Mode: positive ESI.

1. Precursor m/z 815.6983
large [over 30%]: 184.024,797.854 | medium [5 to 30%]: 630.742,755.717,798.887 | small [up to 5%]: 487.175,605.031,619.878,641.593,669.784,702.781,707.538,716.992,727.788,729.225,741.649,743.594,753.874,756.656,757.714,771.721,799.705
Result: Best ion formula, uncertain: C47H96N2O6P+. This scan alone may not settle the call. Eluted at 4880 s.

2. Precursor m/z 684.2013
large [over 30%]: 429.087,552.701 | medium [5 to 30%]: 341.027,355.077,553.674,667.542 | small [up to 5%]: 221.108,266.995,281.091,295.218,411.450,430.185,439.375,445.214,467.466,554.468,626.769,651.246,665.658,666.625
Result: Reads as siloxane background ion. This scan alone may not settle the call. (p = 0.93). Eluted at 4887 s.

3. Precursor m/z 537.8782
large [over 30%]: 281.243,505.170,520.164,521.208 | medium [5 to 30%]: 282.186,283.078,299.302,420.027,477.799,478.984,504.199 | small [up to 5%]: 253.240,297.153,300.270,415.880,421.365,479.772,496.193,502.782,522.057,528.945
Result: Reads as inorganic or metal-containing ion. This scan alone may not settle the call. (p = 0.78). Eluted at 4894 s.

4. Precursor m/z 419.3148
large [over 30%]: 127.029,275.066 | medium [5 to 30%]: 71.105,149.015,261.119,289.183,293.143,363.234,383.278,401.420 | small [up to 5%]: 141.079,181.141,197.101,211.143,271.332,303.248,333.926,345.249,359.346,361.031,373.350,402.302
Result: Best ion formula, uncertain: C26H43O4+. This scan alone may not settle the call. Some main peaks are unassigned, so the spectrum may be mixed. Eluted at 4895 s.

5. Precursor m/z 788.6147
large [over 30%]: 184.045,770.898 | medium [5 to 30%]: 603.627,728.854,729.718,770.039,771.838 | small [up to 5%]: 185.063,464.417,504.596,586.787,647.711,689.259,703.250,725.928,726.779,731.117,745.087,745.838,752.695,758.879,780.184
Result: Best ion formula, uncertain: C44H87NO8P+. Eluted at 4898 s.

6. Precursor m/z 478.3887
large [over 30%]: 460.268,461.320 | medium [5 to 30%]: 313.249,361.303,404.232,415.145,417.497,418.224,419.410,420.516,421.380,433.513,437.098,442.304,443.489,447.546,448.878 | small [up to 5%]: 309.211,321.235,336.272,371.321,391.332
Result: Best ion formula, uncertain: C29H52NO4+. This scan alone may not settle the call. Eluted at 4900 s.

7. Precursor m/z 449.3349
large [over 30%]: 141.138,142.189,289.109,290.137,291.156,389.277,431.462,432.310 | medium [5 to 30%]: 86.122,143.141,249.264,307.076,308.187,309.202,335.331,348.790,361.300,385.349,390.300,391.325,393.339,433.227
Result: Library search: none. Formula: undetermined. Losses from the precursor: NH3 to 432.310. Small ions: 141.138 C8H17N2+. Eluted at 4903 s.

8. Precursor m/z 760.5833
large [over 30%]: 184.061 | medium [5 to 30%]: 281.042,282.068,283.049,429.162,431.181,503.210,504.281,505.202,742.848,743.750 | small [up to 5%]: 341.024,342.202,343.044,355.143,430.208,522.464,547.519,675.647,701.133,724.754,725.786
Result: Ion formula C42H83NO8P+; adduct and structure open. Eluted at 4905 s.

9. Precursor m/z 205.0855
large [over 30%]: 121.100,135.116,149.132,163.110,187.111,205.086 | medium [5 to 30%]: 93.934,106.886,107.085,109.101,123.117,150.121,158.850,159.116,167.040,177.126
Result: Ion formula C12H13O3+; adduct and structure open. This scan alone may not settle the call. Eluted at 4909 s.

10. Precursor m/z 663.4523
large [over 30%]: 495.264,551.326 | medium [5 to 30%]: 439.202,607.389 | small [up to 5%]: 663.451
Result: Likely Tris(2,4-di-tert-butylphenyl)phosphate, CC(C)(C)c1ccc(OP(=O)(Oc2ccc(C(C)(C)C)cc2C(C)(C)C)Oc2ccc(C(C)(C)C)cc2C(C)(C)C)c(C(C)(C)C)c1 or a close isomer (C42H63O4P, [M+H]+). Likely class: Organic phosphoric acids and derivatives. (p = 0.75). Eluted at 4909 s.
Annotated peaks: 439.202 C26H32O4P+ | 495.264 C30H40O4P+ | 551.326 C34H48O4P+ | 607.389 C38H56O4P+ | 663.451 C42H64O4P+ precursor
Chance of each structure for C42H63O4P [M+H]+: Tris(2,4-di-tert-butylphenyl)phosphate, CC(C)(C)c1ccc(OP(=O)(Oc2ccc(C(C)(C)C)cc2C(C)(C)C)Oc2ccc(C(C)(C)C)cc2C(C)(C)C)c(C(C)(C)C)c1 (49%) | tris(3,5-ditert-butylphenyl) phosphate, CC(C)(C)c1cc(OP(=O)(Oc2cc(C(C)(C)C)cc(C(C)(C)C)c2)Oc2cc(C(C)(C)C)cc(C(C)(C)C)c2)cc(C(C)(C)C)c1 (4%) | something else (47%)

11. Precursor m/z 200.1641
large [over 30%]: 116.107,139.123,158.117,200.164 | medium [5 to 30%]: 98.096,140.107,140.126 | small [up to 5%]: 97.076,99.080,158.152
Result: C11H22NO2+; most likely C11H21NO2 as [M+H]+. No structure assigned. (p = 0.74). Eluted at 4916 s.
Annotated peaks: 98.096 C6H12N+ | 116.107 C6H14NO+ | 140.107 C8H14NO+ | 158.117 C8H16NO2+ | 200.164 C11H22NO2+ precursor

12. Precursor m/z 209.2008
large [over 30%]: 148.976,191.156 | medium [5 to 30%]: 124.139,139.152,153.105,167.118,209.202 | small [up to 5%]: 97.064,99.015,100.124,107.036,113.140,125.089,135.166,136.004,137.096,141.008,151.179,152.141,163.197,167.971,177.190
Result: Ion formula C13H25N2+; adduct and structure open. This scan alone may not settle the call. Some main peaks are unassigned, so the spectrum may be mixed. Eluted at 4920 s.

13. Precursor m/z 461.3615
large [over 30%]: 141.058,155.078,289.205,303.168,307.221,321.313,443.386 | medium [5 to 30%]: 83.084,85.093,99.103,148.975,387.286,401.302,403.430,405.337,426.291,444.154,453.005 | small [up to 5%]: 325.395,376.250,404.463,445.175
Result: Best ion formula, uncertain: C29H49O4+. Some main peaks are unassigned, so the spectrum may be mixed. Eluted at 4935 s.

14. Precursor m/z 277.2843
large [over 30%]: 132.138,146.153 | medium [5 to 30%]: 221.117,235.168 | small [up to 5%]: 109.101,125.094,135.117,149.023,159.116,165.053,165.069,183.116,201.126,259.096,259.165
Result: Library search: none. Formula: undetermined. Small ions: 146.153 C8H20NO+, 132.138 C7H18NO+. Eluted at 4937 s.

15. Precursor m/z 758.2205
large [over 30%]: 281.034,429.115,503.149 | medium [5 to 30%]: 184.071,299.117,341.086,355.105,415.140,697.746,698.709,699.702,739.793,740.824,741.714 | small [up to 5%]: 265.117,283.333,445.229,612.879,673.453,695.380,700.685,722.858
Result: Reads as siloxane background ion. This scan alone may not settle the call. (p = 0.93). Eluted at 4940 s.

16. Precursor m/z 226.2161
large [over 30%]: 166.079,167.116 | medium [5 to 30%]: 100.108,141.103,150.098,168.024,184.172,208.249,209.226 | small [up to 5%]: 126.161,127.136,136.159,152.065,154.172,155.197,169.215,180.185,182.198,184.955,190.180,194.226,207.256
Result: Best ion formula, uncertain: C14H28NO+. This scan alone may not settle the call. Some main peaks are unassigned, so the spectrum may be mixed. Eluted at 4944 s.

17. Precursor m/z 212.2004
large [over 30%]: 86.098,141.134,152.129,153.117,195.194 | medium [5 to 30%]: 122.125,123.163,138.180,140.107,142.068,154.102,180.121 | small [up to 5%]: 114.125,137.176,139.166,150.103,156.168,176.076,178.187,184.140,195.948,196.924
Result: Best ion formula, uncertain: C13H26NO+. Some main peaks are unassigned, so the spectrum may be mixed. Eluted at 4945 s.

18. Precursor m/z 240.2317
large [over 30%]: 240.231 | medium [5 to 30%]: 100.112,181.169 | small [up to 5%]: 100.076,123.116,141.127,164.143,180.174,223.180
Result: Best ion formula, uncertain: C15H30NO+. Eluted at 4945 s.

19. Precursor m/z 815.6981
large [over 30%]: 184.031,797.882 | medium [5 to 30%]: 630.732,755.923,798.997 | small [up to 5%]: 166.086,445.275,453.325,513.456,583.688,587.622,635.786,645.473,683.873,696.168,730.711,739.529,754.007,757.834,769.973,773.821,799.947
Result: Tentatively the lipid SM 42:1;O2 (C47H95N2O6P, [M+H]+). (p = 0.58). Eluted at 4948 s.

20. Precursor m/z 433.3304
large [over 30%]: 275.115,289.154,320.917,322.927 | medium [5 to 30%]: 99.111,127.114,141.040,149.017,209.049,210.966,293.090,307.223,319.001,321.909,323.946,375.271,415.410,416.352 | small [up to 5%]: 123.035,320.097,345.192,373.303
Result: Best ion formula, uncertain: C27H45O4+. Some main peaks are unassigned, so the spectrum may be mixed. Eluted at 4954 s.

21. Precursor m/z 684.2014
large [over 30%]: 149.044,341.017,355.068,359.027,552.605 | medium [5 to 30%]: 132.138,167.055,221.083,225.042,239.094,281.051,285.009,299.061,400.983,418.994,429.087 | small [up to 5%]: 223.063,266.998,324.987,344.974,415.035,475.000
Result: Reads as siloxane background ion. (p = 0.95). Eluted at 4954 s.

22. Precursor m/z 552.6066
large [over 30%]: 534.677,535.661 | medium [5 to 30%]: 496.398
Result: Best ion formula, uncertain: C37H78NO+. Eluted at 4959 s.

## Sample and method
Sample origin: Homo sapiens
Acquired on: LTQ Orbitrap Velos
Study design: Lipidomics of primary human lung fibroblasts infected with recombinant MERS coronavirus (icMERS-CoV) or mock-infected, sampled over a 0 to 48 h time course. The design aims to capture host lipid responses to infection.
Run details: method: lipidomics LC-MS/MS, HSST3 column, positive mode; time: 0 h; treatment: mock infection (control); material: primary lung fibroblasts
Dataset: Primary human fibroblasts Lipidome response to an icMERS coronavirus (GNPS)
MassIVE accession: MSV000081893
